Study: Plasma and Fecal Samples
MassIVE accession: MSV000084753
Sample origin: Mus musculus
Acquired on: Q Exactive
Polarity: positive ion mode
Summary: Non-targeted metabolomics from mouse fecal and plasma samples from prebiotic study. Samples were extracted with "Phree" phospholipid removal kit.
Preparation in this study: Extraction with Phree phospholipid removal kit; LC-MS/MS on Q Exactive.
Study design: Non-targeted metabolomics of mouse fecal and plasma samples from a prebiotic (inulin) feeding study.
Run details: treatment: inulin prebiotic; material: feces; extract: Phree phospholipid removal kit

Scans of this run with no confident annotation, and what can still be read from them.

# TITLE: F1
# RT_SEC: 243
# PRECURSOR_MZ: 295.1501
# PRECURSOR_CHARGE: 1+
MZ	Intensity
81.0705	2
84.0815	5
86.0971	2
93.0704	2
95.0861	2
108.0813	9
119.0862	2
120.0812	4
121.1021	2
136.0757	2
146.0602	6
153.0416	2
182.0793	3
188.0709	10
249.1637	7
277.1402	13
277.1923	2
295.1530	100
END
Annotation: Neutral losses: H2O to 277.1402. Fragments with one fitting formula: 121.1021 C9H13+, 119.0862 C9H11+, 95.0861 C7H11+, 93.0704 C7H9+, 86.0971 C5H12N+, 84.0815 C5H10N+, 81.0705 C6H9+. Often a marker: 86.0971 (leucine or isoleucine immonium), 84.0815 (lysine or pipecolate immonium); isomers are possible.

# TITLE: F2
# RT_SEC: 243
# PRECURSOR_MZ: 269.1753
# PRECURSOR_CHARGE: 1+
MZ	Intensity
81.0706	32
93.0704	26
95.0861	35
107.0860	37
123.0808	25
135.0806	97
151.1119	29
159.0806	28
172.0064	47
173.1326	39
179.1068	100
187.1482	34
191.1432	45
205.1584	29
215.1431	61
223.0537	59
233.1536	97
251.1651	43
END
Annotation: Neutral losses: H2O to 251.1651, 2 H2O to 233.1536, 3 H2O to 215.1431, CH2O2 + H2O to 205.1584. Fragments with one fitting formula: 135.0806 C9H11O+, 123.0808 C8H11O+, 107.0860 C8H11+, 95.0861 C7H11+, 93.0704 C7H9+, 81.0706 C6H9+.

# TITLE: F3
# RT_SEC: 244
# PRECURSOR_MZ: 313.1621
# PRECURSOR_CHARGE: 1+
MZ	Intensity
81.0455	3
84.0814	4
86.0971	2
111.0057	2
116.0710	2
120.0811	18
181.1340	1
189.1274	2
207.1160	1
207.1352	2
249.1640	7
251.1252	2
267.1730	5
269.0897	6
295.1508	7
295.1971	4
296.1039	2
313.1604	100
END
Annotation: Neutral losses: H2O to 295.1508. Fragments with one fitting formula: 120.0811 C8H10N+, 116.0710 C5H10NO2+, 86.0971 C5H12N+, 84.0814 C5H10N+, 81.0455 C4H5N2+. Often a marker: 120.0811 (phenylalanine immonium), 84.0814 (lysine or pipecolate immonium); isomers are possible.

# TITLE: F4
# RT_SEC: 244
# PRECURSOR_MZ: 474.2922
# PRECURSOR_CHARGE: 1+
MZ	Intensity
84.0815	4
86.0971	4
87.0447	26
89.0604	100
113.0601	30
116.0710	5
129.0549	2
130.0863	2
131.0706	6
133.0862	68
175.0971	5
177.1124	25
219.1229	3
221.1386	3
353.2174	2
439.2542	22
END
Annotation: Likely formula C20H40O11 ([M+NH4]+, ion C20H44NO11+).
Possible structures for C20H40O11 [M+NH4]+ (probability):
O=C(O)CCCOCCOCCOCCOCCOCCOCCOCCOCCO (in silico) 7%
COC(=O)CCOCCOCCOCCOCCOCCOCCOCCOCCO 6%
none of these 87%
Fragment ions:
m/z 439.2542 C20H39O10+ (loss of H2O + NH3)
m/z 177.1124 C8H17O4+
m/z 175.0971 C8H15O4+
m/z 133.0862 C6H13O3+
m/z 131.0706 C6H11O3+
m/z 113.0601 C6H9O2+
m/z 89.0604 C4H9O2+
m/z 87.0447 C4H7O2+

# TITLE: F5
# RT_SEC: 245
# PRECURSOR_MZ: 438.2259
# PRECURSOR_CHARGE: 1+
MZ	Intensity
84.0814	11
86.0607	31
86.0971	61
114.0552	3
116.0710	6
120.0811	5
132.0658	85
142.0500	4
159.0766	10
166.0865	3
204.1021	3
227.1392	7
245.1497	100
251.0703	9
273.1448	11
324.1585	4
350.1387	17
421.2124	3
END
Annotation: Fragments with one fitting formula: 159.0766 C6H11N2O3+, 132.0658 C5H10NO3+, 120.0811 C8H10N+, 116.0710 C5H10NO2+, 86.0971 C5H12N+, 86.0607 C4H8NO+, 84.0814 C5H10N+. Often a marker: 86.0971 (leucine or isoleucine immonium); isomers are possible.

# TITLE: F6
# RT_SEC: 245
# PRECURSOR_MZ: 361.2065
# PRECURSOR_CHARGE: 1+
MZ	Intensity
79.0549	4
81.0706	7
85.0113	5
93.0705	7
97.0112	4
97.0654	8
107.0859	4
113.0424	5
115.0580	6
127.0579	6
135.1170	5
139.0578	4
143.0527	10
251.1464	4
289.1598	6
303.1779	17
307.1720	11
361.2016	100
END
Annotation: Candidate ion formulas, none certain: C19H29N4OS+ (score 0.11, explains 95%). Fragments with one fitting formula: 135.1170 C10H15+, 107.0859 C8H11+, 97.0654 C6H9O+, 93.0705 C7H9+, 81.0706 C6H9+, 79.0549 C6H7+.

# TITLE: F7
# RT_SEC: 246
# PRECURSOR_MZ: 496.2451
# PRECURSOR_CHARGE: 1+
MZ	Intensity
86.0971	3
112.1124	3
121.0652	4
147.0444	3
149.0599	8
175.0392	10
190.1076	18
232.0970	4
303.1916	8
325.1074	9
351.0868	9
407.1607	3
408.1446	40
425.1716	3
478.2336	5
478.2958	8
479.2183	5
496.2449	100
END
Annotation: Likely formula C27H33N3O6 ([M+H]+, ion C27H34N3O6+). This scan alone may not settle the call.
Possible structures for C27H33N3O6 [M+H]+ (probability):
COc1ccc2cc1Oc1cc(cc(OC)c1O)C=CC(=O)NCCCCNCCCNC(=O)C=C2 6%
COc1cc2ccc1Oc1cc(cc(OC)c1O)C=CC(=O)NCCCCNCCCNC(=O)C=C2 (in silico) 4%
COc1c2ccc(c1OC)Oc1cc(ccc1O)C=CC(=O)NCCCNCCCCNC(=O)C=C2 3%
none of these 87%
Fragment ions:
m/z 496.2449 C27H34N3O6+ (precursor)
m/z 479.2183 C27H31N2O6+ (loss of NH3)
m/z 478.2336 C27H32N3O5+ (loss of H2O)
m/z 425.1716 C23H25N2O6+ (loss of C4H9N)
m/z 408.1446 C23H22NO6+ (loss of C4H12N2)
m/z 407.1607 C23H23N2O5+ (loss of C4H11NO)
m/z 351.0868 C20H15O6+ (loss of C7H19N3)
m/z 325.1074 C19H17O5+ (loss of C8H17N3O)
m/z 303.1916 C14H27N2O5+ (loss of C13H7NO)
m/z 232.0970 C13H14NO3+
m/z 190.1076 C8H16NO4+
m/z 175.0392 C10H7O3+
m/z 149.0599 C9H9O2+
m/z 147.0444 C9H7O2+
m/z 121.0652 C8H9O+
m/z 112.1124 C7H14N+
m/z 86.0971 C5H12N+

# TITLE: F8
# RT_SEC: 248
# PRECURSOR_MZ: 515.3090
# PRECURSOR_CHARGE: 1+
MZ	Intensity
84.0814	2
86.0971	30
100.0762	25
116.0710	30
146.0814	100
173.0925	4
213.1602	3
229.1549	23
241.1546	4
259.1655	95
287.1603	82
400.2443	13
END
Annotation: Fragments with one fitting formula: 146.0814 C6H12NO3+, 116.0710 C5H10NO2+, 100.0762 C5H10NO+, 86.0971 C5H12N+. Often a marker: 86.0971 (leucine or isoleucine immonium); isomers are possible.
